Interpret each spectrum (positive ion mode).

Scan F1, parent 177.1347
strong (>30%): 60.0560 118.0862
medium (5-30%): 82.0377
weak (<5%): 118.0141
Best ion formula, uncertain: C6H17N4O2+. Elutes at 0.3 min.
Peak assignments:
- 118.0862 = C5H12NO2+ (CH5N3 lost)

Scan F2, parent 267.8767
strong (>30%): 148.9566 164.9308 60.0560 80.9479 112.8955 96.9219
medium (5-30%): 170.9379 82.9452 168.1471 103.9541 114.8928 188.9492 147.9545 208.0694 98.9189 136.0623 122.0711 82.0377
Likely inorganic or metal-containing ion. Elutes at 0.3 min.

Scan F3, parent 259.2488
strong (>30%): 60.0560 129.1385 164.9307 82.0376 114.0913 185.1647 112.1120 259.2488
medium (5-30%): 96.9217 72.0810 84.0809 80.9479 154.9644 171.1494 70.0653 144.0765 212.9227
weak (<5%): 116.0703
Small ions: 171.1494 C9H19N2O+, 129.1385 C7H17N2+, 114.0913 C6H12NO+, 112.1120 C7H14N+, 84.0809 C5H10N+, 72.0810 C4H10N+, 70.0653 C4H8N+. Elutes at 0.3 min.

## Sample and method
Species: Homo sapiens
Acquired on: Q Exactive
Study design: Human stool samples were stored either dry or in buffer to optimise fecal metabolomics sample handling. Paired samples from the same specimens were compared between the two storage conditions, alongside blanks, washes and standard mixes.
Method: C18 RP UHPLC positive, Q Exactive
Material: stool
Treatment: stored dry (no buffer)
Project: Neurogerm Core buffer-stored samples.
